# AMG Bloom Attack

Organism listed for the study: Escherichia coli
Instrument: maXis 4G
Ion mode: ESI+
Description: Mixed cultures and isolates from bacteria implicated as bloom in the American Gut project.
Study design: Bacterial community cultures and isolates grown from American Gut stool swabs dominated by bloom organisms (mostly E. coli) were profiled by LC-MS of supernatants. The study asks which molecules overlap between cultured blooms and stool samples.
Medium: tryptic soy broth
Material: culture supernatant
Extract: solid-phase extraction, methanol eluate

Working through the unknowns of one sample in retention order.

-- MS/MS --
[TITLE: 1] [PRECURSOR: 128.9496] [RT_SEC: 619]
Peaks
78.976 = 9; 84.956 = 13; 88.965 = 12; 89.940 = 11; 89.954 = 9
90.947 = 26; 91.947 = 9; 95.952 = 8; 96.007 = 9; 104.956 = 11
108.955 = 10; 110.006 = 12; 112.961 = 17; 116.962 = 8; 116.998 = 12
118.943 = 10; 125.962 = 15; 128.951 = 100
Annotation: Tentative composition C2H3Cl2O2+. This scan alone may not settle the call. Some main peaks are unassigned, so the spectrum may be mixed.

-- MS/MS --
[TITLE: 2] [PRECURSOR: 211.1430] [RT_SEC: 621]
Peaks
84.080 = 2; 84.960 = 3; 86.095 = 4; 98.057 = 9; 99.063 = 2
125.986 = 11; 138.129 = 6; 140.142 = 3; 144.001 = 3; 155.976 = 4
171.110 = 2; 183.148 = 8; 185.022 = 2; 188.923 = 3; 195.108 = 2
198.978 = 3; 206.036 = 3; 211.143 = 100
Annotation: The ion is C11H19N2O2+. This scan alone may not settle the call.

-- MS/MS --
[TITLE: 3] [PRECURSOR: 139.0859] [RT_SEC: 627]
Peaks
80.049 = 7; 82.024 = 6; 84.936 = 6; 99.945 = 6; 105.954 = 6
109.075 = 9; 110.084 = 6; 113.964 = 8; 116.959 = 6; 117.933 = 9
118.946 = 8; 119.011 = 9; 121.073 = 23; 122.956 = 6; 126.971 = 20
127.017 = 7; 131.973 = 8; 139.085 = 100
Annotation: The ion is C7H11N2O+. This scan alone may not settle the call.

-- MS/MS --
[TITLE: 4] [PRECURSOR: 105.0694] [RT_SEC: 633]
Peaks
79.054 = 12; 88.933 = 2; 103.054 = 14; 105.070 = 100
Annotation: Tentative composition C8H9+.

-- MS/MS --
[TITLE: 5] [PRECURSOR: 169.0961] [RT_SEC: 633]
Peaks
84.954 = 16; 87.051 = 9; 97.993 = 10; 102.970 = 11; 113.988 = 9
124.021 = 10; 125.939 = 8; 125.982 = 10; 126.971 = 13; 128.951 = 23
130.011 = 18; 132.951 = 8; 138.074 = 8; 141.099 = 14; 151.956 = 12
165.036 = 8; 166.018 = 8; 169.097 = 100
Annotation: Tentative composition C8H13N2O2+. This scan alone may not settle the call.

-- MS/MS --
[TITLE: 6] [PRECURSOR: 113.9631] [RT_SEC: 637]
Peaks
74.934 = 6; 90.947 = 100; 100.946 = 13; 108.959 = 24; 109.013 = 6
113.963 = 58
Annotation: Reads as inorganic or metal-containing ion.

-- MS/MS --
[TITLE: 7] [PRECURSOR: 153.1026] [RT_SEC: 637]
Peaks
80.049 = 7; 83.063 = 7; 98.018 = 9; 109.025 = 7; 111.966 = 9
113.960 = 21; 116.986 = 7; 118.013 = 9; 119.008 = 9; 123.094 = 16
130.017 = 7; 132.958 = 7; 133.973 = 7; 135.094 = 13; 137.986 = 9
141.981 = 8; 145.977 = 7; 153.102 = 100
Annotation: Tentative composition C8H13N2O+. This scan alone may not settle the call.

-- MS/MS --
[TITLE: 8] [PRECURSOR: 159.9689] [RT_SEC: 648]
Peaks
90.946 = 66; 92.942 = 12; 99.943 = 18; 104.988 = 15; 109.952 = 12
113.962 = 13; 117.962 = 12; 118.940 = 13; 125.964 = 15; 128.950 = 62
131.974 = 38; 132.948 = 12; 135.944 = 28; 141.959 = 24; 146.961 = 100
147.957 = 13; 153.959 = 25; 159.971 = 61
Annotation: Reads as inorganic or metal-containing ion. This scan alone may not settle the call.

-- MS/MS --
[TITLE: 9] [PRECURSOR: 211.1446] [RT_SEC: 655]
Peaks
84.958 = 3; 86.096 = 12 = C5H12N+; 98.059 = 6 = C5H8NO+; 108.046 = 2; 114.094 = 2
125.986 = 1; 138.126 = 4 = C9H16N+ (C2H3NO2 lost); 141.967 = 1; 147.949 = 2; 153.064 = 1
154.080 = 3; 155.079 = 2; 183.150 = 6 = C10H19N2O+ (CO lost); 185.018 = 1; 186.997 = 2
188.986 = 1; 206.942 = 3; 211.145 = 100 = C11H19N2O2+ (precursor)
Annotation: Tentatively Cyclo(proline-leucine), CC(C)CC1NC(=O)C2CCCN2C1=O or a related isomer (C11H18N2O2, [M+H]+). Likely class: Carboxylic acids and derivatives.
Chance of each structure for C11H18N2O2 [M+H]+: Cyclo(proline-leucine), CC(C)CC1NC(=O)C2CCCN2C1=O 0.34 | CCCCC1NC(=O)C2CCCN2C1=O 0.12 | not listed 0.54

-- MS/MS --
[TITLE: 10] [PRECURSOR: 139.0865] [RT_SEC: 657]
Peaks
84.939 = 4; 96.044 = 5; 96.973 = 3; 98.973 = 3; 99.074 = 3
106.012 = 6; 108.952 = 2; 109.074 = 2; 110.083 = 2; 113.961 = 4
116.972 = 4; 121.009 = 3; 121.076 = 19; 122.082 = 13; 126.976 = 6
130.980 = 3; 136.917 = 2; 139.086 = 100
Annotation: Ion C7H11N2O+, likely [M+H]+ of C7H10N2O; structure open.

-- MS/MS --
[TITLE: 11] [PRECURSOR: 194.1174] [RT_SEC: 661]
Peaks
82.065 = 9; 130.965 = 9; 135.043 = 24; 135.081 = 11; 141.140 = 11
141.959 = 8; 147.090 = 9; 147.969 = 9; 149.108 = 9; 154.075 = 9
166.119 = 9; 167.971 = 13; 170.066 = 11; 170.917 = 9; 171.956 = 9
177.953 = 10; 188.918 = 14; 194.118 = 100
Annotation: Tentative composition C11H16NO2+. This scan alone may not settle the call.

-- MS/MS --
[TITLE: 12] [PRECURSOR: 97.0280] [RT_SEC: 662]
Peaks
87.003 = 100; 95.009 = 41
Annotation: Tentative composition C5H5O2+. This scan alone may not settle the call.

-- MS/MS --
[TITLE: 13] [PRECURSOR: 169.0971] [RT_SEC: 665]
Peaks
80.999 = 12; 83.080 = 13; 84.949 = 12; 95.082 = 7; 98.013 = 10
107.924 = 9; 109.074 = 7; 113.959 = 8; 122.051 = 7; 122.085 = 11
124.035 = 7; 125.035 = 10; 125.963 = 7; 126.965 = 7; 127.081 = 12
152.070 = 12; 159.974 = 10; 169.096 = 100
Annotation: Tentative composition C8H13N2O2+.

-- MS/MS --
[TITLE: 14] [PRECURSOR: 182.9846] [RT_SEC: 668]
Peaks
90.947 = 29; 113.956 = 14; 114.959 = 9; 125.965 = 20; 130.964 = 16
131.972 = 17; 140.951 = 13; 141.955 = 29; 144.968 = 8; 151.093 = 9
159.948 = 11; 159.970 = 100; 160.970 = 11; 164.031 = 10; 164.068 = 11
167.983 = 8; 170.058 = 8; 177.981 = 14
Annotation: Reads as inorganic or metal-containing ion. This scan alone may not settle the call.

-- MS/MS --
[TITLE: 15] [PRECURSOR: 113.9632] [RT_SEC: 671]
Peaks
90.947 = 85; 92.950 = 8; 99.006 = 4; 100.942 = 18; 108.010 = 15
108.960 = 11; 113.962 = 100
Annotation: Reads as inorganic or metal-containing ion.
